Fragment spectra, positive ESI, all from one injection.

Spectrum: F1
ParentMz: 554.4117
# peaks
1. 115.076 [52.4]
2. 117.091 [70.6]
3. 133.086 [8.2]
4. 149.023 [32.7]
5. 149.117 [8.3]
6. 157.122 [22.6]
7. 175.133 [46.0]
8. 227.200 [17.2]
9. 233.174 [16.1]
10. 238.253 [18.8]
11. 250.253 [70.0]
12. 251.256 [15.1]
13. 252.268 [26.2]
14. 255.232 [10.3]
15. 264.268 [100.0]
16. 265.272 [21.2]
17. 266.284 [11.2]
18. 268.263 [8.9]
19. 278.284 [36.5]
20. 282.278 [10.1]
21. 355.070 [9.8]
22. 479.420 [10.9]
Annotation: Small ions: 149.117 C7H17O3+, 117.091 C6H13O2+, 115.076 C6H11O2+. RT = 3169 s

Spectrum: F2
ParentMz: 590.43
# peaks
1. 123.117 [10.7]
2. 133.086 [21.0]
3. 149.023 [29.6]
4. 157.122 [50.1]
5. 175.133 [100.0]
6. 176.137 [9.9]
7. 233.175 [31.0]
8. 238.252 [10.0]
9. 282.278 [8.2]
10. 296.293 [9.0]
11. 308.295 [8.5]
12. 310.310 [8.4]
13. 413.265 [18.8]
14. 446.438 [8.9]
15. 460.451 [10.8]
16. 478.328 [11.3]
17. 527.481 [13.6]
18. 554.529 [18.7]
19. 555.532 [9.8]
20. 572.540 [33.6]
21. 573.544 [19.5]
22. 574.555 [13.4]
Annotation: Small ions: 123.117 C9H15+. RT = 3169 s

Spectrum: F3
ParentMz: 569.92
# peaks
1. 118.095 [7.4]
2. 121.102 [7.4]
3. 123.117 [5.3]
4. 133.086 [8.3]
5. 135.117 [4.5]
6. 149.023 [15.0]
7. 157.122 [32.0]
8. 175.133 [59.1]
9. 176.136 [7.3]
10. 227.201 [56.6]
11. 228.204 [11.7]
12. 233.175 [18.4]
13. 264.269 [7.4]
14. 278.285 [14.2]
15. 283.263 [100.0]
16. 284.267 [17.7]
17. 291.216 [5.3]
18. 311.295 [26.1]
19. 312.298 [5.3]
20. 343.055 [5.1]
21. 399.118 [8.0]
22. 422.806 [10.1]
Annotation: Small ions: 123.117 C9H15+, 121.102 C9H13+. RT = 3176 s

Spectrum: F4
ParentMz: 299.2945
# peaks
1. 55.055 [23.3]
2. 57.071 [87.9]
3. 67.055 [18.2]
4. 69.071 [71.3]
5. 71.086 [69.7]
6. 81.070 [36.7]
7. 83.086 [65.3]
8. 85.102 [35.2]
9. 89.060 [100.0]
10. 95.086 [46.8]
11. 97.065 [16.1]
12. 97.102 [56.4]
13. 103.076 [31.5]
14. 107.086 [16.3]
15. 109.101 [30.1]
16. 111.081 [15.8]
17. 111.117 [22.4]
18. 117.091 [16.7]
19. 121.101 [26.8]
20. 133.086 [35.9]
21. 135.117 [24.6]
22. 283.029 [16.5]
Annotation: Small ions: 117.091 C6H13O2+, 111.117 C8H15+, 103.076 C5H11O2+, 97.102 C7H13+, 97.065 C6H9O+, 95.086 C7H11+, 89.060 C4H9O2+, 85.102 C6H13+, 83.086 C6H11+, 81.070 C6H9+, 71.086 C5H11+, 69.071 C5H9+, 67.055 C5H7+, 57.071 C4H9+, 55.055 C4H7+. RT = 3176 s

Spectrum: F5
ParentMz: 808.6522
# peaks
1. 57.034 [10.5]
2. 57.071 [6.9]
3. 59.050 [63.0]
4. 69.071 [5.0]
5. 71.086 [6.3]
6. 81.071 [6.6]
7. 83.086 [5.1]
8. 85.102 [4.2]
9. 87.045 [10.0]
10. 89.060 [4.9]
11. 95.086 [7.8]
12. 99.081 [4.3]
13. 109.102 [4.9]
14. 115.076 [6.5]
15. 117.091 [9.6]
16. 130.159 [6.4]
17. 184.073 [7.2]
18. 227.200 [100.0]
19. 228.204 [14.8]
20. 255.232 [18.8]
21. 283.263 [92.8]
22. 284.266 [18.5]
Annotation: Small ions: 130.159 C8H20N+, 117.091 C6H13O2+, 115.076 C6H11O2+, 95.086 C7H11+, 87.045 C4H7O2+, 83.086 C6H11+, 81.071 C6H9+, 71.086 C5H11+, 59.050 C3H7O+, 57.071 C4H9+, 57.034 C3H5O+. RT = 3161 s

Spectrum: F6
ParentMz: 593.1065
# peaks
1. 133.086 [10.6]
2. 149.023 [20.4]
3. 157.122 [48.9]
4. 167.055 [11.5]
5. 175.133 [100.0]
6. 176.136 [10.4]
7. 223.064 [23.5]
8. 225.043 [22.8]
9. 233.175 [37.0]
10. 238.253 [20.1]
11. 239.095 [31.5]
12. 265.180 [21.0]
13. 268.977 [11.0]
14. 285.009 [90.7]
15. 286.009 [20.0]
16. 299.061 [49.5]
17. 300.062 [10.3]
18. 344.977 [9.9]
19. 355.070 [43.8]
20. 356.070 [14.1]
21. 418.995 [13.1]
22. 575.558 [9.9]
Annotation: Reads as siloxane background ion. Confidence 0.95. RT = 3169 s

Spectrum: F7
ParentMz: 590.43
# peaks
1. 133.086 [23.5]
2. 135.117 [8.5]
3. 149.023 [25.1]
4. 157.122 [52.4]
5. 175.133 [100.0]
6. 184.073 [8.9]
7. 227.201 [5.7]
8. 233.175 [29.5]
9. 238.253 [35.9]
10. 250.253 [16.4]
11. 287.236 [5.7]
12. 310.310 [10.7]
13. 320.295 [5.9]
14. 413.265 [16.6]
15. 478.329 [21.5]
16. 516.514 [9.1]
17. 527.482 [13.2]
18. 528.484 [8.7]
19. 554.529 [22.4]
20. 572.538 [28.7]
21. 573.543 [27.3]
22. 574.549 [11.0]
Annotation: Small ions: 135.117 C10H15+. RT = 3158 s

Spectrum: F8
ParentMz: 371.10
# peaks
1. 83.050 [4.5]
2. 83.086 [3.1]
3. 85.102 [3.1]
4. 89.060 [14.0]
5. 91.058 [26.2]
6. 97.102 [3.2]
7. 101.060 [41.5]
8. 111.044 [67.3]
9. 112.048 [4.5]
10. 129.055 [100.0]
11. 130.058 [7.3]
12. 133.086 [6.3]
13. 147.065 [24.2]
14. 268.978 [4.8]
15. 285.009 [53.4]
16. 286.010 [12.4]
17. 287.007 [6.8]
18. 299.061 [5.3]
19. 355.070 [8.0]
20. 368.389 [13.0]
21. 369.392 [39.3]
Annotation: Small ions: 129.055 C6H9O3+, 111.044 C6H7O2+, 101.060 C5H9O2+, 89.060 C4H9O2+. RT = 3165 s

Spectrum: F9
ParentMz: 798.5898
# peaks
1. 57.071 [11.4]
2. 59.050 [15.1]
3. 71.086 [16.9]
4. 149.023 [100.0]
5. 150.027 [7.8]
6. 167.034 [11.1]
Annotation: Small ions: 71.086 C5H11+, 59.050 C3H7O+, 57.071 C4H9+. RT = 3165 s

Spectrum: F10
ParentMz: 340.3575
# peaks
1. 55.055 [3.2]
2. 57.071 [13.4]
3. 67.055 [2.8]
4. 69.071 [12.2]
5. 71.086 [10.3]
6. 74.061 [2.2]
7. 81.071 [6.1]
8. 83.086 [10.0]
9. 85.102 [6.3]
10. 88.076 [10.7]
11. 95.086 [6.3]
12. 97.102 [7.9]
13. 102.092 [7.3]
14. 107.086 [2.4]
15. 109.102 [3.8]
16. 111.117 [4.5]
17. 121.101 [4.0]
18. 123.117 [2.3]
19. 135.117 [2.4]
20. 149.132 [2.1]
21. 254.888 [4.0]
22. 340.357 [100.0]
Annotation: Small ions: 135.117 C10H15+, 123.117 C9H15+, 121.101 C9H13+, 111.117 C8H15+, 109.102 C8H13+, 107.086 C8H11+, 102.092 C5H12NO+, 97.102 C7H13+, 95.086 C7H11+, 88.076 C4H10NO+, 85.102 C6H13+, 83.086 C6H11+, 81.071 C6H9+, 74.061 C3H8NO+, 71.086 C5H11+, 69.071 C5H9+, 67.055 C5H7+. RT = 3158 s

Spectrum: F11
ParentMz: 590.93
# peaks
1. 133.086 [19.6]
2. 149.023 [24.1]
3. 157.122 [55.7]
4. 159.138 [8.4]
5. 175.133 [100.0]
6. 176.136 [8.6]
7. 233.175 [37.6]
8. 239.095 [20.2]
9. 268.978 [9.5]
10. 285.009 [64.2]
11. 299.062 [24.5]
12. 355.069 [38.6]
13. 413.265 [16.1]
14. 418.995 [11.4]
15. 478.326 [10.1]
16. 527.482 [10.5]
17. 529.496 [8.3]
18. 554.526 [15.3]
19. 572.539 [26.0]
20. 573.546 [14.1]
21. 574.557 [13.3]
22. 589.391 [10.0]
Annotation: Unassigned. RT = 3172 s

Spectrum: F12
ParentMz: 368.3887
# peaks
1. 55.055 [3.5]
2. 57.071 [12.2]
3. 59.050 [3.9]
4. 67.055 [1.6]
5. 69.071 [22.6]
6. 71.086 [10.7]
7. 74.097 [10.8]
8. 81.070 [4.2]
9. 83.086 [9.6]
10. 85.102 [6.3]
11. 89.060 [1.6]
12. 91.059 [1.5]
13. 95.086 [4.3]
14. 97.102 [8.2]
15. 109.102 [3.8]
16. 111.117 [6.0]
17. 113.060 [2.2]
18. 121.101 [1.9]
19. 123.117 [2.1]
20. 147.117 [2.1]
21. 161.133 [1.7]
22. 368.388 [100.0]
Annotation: Small ions: 161.133 C12H17+, 123.117 C9H15+, 121.101 C9H13+, 113.060 C6H9O2+, 111.117 C8H15+, 109.102 C8H13+, 97.102 C7H13+, 95.086 C7H11+, 89.060 C4H9O2+, 85.102 C6H13+, 83.086 C6H11+, 81.070 C6H9+, 74.097 C4H12N+, 71.086 C5H11+, 69.071 C5H9+, 67.055 C5H7+, 59.050 C3H7O+. RT = 3160 s

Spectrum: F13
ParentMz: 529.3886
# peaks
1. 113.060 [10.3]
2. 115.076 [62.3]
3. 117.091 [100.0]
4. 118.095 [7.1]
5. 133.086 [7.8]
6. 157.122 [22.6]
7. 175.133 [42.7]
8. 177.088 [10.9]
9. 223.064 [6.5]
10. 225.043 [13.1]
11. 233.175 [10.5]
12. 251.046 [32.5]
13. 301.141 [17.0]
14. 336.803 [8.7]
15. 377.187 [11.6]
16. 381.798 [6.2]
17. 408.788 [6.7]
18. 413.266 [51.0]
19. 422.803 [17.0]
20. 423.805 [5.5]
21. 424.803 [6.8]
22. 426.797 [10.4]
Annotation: Small ions: 117.091 C6H13O2+, 115.076 C6H11O2+, 113.060 C6H9O2+. RT = 3166 s

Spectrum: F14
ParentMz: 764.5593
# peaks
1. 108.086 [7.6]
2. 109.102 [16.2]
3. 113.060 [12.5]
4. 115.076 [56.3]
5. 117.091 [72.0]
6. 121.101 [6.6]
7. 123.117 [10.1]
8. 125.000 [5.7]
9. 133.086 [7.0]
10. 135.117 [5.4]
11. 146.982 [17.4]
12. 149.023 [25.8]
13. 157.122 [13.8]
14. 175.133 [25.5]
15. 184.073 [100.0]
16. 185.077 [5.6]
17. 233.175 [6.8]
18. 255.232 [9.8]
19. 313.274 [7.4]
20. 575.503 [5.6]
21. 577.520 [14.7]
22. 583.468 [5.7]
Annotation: Small ions: 123.117 C9H15+, 121.101 C9H13+, 117.091 C6H13O2+, 115.076 C6H11O2+, 113.060 C6H9O2+, 109.102 C8H13+. RT = 3160 s

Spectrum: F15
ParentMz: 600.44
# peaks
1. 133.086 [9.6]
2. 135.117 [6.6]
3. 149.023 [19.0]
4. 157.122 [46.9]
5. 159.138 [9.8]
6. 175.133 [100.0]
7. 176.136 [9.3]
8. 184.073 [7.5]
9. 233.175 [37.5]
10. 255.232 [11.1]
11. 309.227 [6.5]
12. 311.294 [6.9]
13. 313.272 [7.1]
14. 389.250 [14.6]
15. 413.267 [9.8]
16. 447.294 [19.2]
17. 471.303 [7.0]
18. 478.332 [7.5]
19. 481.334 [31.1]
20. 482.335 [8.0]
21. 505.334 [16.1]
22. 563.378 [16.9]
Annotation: Small ions: 159.138 C9H19O2+, 135.117 C10H15+. RT = 3159 s

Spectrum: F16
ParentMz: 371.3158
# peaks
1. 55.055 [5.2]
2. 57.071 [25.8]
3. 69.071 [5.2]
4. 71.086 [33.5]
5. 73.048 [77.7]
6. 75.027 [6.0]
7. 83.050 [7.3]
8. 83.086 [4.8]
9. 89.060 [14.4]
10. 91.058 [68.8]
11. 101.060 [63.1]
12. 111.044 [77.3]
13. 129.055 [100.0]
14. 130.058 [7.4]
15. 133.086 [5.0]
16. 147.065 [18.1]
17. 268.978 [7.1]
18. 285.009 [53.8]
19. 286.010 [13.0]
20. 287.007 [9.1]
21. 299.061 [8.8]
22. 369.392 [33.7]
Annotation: Small ions: 129.055 C6H9O3+, 111.044 C6H7O2+, 101.060 C5H9O2+, 89.060 C4H9O2+, 83.050 C5H7O+, 71.086 C5H11+, 69.071 C5H9+, 55.055 C4H7+. RT = 3169 s

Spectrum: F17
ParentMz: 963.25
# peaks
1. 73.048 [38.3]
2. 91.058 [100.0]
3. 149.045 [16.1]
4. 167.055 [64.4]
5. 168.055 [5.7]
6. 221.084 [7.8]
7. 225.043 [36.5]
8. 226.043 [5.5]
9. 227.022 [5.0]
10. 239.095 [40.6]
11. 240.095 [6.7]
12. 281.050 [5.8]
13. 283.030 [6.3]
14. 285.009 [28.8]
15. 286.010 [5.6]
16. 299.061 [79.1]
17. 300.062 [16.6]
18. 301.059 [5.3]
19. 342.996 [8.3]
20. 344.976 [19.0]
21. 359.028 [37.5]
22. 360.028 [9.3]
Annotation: Reads as siloxane background ion. Confidence 0.95. RT = 3167 s

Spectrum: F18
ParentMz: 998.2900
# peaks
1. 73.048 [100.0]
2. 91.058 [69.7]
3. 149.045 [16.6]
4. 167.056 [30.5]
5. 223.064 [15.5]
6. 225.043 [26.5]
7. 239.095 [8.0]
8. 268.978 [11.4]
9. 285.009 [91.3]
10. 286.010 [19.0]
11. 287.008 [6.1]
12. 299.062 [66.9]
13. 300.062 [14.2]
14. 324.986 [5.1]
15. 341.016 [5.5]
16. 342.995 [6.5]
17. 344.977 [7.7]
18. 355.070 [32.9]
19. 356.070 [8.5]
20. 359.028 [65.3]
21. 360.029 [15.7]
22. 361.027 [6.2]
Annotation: Reads as siloxane background ion. Confidence 0.95. RT = 3176 s

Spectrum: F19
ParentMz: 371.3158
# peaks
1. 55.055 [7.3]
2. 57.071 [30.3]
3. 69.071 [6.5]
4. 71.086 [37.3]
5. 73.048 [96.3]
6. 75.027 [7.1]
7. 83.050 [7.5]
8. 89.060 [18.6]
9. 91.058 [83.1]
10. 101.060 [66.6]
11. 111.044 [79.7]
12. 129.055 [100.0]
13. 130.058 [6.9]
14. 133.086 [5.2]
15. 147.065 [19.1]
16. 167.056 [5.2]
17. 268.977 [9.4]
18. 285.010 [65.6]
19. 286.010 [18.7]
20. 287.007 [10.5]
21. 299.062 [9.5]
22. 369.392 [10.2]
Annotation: Small ions: 129.055 C6H9O3+, 111.044 C6H7O2+, 101.060 C5H9O2+, 89.060 C4H9O2+, 83.050 C5H7O+, 71.086 C5H11+, 69.071 C5H9+. RT = 3158 s

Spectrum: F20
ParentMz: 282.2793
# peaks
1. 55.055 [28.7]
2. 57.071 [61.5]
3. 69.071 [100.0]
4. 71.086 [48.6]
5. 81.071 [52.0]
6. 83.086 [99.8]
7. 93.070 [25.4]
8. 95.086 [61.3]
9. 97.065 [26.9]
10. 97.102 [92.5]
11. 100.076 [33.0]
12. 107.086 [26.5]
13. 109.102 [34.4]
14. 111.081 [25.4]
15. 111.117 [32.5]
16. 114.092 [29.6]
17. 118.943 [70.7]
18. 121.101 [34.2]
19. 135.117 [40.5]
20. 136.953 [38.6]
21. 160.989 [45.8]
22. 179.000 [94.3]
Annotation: Small ions: 114.092 C6H12NO+, 111.117 C8H15+, 111.081 C7H11O+, 109.102 C8H13+, 100.076 C5H10NO+, 97.102 C7H13+, 97.065 C6H9O+, 95.086 C7H11+, 83.086 C6H11+, 81.071 C6H9+, 71.086 C5H11+, 69.071 C5H9+, 57.071 C4H9+, 55.055 C4H7+. RT = 3170 s

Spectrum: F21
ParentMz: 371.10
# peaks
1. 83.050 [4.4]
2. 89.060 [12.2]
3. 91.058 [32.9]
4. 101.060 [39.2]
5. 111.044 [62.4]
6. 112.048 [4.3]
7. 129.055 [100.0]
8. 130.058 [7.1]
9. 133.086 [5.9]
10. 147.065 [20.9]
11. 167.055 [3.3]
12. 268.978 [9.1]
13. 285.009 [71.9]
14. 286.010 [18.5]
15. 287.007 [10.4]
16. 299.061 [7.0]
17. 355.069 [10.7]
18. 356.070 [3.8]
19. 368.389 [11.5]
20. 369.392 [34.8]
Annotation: Small ions: 129.055 C6H9O3+, 111.044 C6H7O2+, 101.060 C5H9O2+, 89.060 C4H9O2+. RT = 3176 s

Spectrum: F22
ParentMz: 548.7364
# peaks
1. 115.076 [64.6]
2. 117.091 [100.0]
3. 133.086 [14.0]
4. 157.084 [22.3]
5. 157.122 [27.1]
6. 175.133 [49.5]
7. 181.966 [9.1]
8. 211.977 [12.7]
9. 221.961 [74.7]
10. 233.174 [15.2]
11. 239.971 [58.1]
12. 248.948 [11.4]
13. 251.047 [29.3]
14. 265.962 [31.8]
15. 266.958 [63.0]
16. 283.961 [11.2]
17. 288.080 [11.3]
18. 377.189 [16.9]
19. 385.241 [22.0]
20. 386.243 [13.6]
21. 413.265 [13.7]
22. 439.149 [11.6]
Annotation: Small ions: 117.091 C6H13O2+, 115.076 C6H11O2+. RT = 3159 s

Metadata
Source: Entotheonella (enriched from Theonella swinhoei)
Mass spectrometer: Q Exactive
Study design: Extracts of the marine sponge Theonella swinhoei (yellow chemotype) were compared with extracts of Entotheonella-enriched cell fractions obtained by differential centrifugation. The aim was to show which sponge natural products are associated with the Entotheonella symbiont.
Data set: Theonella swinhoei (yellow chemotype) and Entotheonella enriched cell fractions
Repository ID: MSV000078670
